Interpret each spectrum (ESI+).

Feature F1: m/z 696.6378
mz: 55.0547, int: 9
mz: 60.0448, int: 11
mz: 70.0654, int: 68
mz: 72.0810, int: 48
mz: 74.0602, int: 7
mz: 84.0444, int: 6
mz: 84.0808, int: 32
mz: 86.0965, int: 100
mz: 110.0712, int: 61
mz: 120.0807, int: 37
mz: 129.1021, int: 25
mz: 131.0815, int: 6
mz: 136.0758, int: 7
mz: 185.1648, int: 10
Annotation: By mass alone: 129.1021 C6H13N2O+, 120.0807 C8H10N+, 110.0712 C5H8N3+, 86.0965 C5H12N+, 84.0808 C5H10N+, 72.0810 C4H10N+, 70.0654 C4H8N+, 60.0448 C2H6NO+. Formula candidates: C45H82N3O2+ 0.15. Eluted at 267 s.

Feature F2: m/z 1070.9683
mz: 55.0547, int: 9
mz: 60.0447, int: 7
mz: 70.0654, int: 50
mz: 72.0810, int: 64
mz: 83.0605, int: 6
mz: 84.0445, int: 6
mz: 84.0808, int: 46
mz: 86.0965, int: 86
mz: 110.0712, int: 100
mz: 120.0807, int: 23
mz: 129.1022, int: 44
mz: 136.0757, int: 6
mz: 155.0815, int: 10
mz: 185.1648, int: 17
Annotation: By mass alone: 155.0815 C7H11N2O2+, 129.1022 C6H13N2O+, 120.0807 C8H10N+, 110.0712 C5H8N3+, 86.0965 C5H12N+, 84.0808 C5H10N+, 72.0810 C4H10N+, 70.0654 C4H8N+. Eluted at 267 s.

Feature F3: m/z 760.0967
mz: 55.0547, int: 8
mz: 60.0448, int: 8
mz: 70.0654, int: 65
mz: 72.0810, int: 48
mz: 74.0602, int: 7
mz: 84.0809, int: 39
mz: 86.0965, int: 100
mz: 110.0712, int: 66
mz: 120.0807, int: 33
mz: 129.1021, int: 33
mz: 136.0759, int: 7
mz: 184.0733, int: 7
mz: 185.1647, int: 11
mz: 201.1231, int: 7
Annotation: By mass alone: 129.1021 C6H13N2O+, 120.0807 C8H10N+, 110.0712 C5H8N3+, 86.0965 C5H12N+, 84.0809 C5H10N+, 72.0810 C4H10N+, 70.0654 C4H8N+, 60.0448 C2H6NO+. Eluted at 268 s.

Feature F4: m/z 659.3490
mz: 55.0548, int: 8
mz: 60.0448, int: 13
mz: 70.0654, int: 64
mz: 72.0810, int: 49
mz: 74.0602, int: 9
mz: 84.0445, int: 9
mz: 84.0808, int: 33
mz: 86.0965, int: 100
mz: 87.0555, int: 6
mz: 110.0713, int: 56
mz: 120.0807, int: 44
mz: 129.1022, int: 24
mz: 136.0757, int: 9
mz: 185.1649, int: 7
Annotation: By mass alone: 129.1022 C6H13N2O+, 120.0807 C8H10N+, 110.0713 C5H8N3+, 86.0965 C5H12N+, 84.0808 C5H10N+, 72.0810 C4H10N+, 70.0654 C4H8N+, 60.0448 C2H6NO+. Eluted at 273 s.

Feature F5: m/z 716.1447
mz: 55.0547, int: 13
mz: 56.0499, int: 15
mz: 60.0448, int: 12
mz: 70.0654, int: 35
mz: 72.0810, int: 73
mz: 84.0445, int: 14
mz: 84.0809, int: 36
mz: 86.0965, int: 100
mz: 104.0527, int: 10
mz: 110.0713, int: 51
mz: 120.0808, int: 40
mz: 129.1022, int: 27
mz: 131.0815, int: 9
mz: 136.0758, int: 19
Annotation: By mass alone: 136.0758 C8H10NO+, 129.1022 C6H13N2O+, 120.0808 C8H10N+, 110.0713 C5H8N3+, 86.0965 C5H12N+, 84.0809 C5H10N+, 72.0810 C4H10N+, 70.0654 C4H8N+. Eluted at 276 s.

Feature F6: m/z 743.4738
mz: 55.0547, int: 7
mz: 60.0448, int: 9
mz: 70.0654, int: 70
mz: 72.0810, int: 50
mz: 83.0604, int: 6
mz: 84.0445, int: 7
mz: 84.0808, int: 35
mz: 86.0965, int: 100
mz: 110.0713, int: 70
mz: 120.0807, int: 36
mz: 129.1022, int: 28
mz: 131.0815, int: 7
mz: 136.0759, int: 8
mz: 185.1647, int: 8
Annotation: By mass alone: 129.1022 C6H13N2O+, 120.0807 C8H10N+, 110.0713 C5H8N3+, 86.0965 C5H12N+, 84.0808 C5H10N+, 72.0810 C4H10N+, 70.0654 C4H8N+, 60.0448 C2H6NO+. Eluted at 277 s.

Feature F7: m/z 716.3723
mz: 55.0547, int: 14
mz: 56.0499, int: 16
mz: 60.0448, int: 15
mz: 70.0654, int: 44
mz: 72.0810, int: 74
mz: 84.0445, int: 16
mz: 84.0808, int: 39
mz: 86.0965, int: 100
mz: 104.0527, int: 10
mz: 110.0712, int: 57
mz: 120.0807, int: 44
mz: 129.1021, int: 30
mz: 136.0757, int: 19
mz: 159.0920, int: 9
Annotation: By mass alone: 136.0757 C8H10NO+, 129.1021 C6H13N2O+, 120.0807 C8H10N+, 110.0712 C5H8N3+, 86.0965 C5H12N+, 84.0808 C5H10N+, 72.0810 C4H10N+, 70.0654 C4H8N+. Formula candidates: C41H54N3O6S+ 0.16. Eluted at 279 s.

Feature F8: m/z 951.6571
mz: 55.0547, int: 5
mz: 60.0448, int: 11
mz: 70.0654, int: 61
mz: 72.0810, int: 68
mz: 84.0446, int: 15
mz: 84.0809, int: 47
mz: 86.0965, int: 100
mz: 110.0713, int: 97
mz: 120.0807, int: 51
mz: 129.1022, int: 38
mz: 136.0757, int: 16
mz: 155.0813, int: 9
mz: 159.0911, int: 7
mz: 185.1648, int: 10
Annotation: By mass alone: 136.0757 C8H10NO+, 129.1022 C6H13N2O+, 120.0807 C8H10N+, 110.0713 C5H8N3+, 86.0965 C5H12N+, 84.0809 C5H10N+, 72.0810 C4H10N+, 70.0654 C4H8N+. Eluted at 286 s.

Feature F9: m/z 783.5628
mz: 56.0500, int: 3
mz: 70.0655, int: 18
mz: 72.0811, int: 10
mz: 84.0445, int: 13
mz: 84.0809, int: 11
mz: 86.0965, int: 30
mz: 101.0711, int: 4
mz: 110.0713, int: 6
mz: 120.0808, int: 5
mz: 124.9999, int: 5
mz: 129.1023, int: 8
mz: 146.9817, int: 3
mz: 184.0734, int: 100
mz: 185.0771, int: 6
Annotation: By mass alone: 129.1023 C6H13N2O+, 120.0808 C8H10N+, 110.0713 C5H8N3+, 86.0965 C5H12N+, 84.0809 C5H10N+, 84.0445 C4H6NO+, 72.0811 C4H10N+, 70.0655 C4H8N+. Eluted at 313 s.

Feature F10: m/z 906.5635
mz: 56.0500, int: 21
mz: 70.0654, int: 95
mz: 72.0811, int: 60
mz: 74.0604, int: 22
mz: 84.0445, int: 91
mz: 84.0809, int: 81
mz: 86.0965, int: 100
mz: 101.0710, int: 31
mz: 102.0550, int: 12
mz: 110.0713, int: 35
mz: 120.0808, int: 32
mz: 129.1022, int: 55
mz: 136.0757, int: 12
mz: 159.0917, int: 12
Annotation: By mass alone: 129.1022 C6H13N2O+, 120.0808 C8H10N+, 110.0713 C5H8N3+, 86.0965 C5H12N+, 84.0809 C5H10N+, 84.0445 C4H6NO+, 72.0811 C4H10N+, 70.0654 C4H8N+. Eluted at 316 s.

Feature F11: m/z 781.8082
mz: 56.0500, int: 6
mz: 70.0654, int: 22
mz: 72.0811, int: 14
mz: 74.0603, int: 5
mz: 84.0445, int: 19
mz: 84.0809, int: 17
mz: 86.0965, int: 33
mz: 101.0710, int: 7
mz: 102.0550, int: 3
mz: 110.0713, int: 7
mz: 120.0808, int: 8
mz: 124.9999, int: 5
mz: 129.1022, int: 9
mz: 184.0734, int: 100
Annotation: By mass alone: 129.1022 C6H13N2O+, 120.0808 C8H10N+, 101.0710 C4H9N2O+, 86.0965 C5H12N+, 84.0809 C5H10N+, 84.0445 C4H6NO+, 72.0811 C4H10N+, 70.0654 C4H8N+. Eluted at 319 s.

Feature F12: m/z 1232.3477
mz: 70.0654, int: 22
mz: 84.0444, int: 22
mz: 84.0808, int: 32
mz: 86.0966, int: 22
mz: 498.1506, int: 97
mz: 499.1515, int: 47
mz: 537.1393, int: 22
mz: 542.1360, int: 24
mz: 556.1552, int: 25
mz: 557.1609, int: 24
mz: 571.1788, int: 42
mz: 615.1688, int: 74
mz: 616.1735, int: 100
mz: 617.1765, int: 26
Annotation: By mass alone: 86.0966 C5H12N+, 84.0808 C5H10N+, 84.0444 C4H6NO+, 70.0654 C4H8N+. Eluted at 330 s.

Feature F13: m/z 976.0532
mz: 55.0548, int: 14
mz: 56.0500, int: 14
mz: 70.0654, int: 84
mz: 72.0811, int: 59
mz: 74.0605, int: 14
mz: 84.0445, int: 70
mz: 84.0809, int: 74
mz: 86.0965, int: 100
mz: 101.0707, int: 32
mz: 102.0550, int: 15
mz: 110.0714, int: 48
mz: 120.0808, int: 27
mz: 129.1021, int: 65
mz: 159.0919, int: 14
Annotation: By mass alone: 129.1021 C6H13N2O+, 110.0714 C5H8N3+, 101.0707 C4H9N2O+, 86.0965 C5H12N+, 84.0809 C5H10N+, 84.0445 C4H6NO+, 72.0811 C4H10N+, 70.0654 C4H8N+. Eluted at 335 s.

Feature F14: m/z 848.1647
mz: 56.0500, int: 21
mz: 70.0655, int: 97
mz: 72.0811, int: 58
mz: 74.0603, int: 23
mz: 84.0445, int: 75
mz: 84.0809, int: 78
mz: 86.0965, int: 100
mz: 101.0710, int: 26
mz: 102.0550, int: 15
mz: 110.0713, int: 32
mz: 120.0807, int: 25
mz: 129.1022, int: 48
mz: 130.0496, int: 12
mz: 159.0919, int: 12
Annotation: By mass alone: 129.1022 C6H13N2O+, 110.0713 C5H8N3+, 101.0710 C4H9N2O+, 86.0965 C5H12N+, 84.0809 C5H10N+, 84.0445 C4H6NO+, 72.0811 C4H10N+, 70.0655 C4H8N+. Eluted at 336 s.

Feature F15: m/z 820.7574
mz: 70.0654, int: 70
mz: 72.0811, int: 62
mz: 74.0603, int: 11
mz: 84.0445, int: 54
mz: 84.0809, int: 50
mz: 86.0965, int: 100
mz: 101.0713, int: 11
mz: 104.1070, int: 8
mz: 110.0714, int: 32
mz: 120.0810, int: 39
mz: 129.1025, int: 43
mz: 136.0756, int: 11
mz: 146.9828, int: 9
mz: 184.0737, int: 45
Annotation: By mass alone: 129.1025 C6H13N2O+, 120.0810 C8H10N+, 110.0714 C5H8N3+, 86.0965 C5H12N+, 84.0809 C5H10N+, 84.0445 C4H6NO+, 72.0811 C4H10N+, 70.0654 C4H8N+. Eluted at 343 s.

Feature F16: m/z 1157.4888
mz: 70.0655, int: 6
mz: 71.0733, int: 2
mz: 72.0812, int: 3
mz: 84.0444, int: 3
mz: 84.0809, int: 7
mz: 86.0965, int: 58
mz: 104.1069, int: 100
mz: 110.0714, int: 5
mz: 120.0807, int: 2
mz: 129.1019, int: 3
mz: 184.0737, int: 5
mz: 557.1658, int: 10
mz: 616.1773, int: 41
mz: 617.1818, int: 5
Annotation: By mass alone: 104.1069 C5H14NO+, 86.0965 C5H12N+, 84.0809 C5H10N+, 70.0655 C4H8N+. Eluted at 346 s.

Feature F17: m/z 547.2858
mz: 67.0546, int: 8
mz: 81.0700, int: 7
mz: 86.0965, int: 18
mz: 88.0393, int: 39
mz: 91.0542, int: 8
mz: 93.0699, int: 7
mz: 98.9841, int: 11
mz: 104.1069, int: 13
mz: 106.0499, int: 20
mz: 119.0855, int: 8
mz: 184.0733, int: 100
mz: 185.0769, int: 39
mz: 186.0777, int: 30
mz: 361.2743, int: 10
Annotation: By mass alone: 119.0855 C9H11+, 106.0499 C3H8NO3+, 104.1069 C5H14NO+, 93.0699 C7H9+, 91.0542 C7H7+, 88.0393 C3H6NO2+, 86.0965 C5H12N+, 67.0546 C5H7+. Eluted at 359 s.

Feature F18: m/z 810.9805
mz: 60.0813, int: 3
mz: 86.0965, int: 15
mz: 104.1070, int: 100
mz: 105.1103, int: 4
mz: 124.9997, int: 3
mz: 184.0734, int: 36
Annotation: By mass alone: 104.1070 C5H14NO+, 86.0965 C5H12N+. Eluted at 364 s.

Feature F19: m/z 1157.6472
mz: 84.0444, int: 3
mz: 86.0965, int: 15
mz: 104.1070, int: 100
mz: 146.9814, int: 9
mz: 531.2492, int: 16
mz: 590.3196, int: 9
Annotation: Fragments: 104.1070 C5H14NO+, 86.0965 C5H12N+. Ion formula probably C60H100N2NaO14P2+. Eluted at 366 s.

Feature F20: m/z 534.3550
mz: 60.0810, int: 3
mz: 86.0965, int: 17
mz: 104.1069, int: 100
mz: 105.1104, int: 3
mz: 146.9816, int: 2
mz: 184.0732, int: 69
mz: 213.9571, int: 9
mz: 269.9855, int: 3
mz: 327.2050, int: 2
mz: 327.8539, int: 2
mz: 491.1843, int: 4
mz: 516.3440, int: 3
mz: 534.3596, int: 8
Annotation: Fragment formulas: 184.0732 C5H15NO4P+, 104.1069 C5H14NO+, 86.0965 C5H12N+. Ion C27H53NO7P+, likely [M+H]+ of C27H52NO7P; structure open. Class: Glycerophospholipids. Eluted at 384 s.

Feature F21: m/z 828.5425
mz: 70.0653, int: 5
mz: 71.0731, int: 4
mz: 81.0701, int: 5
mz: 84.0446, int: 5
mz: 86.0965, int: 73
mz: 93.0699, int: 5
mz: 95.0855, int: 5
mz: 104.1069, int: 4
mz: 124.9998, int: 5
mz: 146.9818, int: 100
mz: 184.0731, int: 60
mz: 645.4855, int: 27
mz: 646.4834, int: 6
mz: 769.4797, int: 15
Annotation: By mass alone: 95.0855 C7H11+, 93.0699 C7H9+, 86.0965 C5H12N+. Eluted at 389 s.

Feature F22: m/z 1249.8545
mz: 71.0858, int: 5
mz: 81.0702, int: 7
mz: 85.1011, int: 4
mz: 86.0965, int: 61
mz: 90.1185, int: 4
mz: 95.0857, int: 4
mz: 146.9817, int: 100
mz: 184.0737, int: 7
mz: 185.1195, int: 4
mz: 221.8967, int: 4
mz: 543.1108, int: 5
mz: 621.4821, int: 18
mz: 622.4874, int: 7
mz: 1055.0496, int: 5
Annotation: By mass alone: 86.0965 C5H12N+, 81.0702 C6H9+. Eluted at 428 s.

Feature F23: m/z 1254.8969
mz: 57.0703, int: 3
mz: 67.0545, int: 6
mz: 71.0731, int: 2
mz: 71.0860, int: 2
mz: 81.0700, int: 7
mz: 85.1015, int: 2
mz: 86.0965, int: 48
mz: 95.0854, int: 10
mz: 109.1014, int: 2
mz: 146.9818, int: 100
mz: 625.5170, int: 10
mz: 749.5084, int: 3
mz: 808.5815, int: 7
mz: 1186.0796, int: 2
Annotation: By mass alone: 95.0854 C7H11+, 86.0965 C5H12N+, 81.0700 C6H9+, 67.0545 C5H7+. Eluted at 455 s.

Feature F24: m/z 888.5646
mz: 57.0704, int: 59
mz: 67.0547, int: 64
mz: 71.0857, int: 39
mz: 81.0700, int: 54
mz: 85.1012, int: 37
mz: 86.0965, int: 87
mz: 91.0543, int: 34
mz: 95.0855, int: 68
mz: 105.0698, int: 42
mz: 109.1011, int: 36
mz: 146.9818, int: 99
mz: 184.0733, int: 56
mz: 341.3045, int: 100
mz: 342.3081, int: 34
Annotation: By mass alone: 105.0698 C8H9+, 95.0855 C7H11+, 86.0965 C5H12N+, 85.1012 C6H13+, 81.0700 C6H9+, 71.0857 C5H11+, 67.0547 C5H7+, 57.0704 C4H9+. Eluted at 461 s.

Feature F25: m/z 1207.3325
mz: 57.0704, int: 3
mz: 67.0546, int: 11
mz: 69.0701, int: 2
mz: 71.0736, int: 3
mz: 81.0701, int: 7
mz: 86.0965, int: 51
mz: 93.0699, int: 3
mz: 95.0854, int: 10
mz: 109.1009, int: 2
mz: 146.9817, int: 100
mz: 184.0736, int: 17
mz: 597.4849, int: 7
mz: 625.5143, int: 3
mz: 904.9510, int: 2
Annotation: By mass alone: 95.0854 C7H11+, 86.0965 C5H12N+, 81.0701 C6H9+, 67.0546 C5H7+. Eluted at 497 s.

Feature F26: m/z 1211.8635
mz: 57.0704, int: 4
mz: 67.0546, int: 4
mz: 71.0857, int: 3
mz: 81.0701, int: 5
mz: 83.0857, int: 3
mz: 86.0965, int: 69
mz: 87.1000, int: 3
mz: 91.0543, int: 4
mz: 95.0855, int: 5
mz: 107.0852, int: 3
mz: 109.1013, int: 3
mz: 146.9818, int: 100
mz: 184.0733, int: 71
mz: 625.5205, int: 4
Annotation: By mass alone: 86.0965 C5H12N+, 81.0701 C6H9+. Eluted at 531 s.
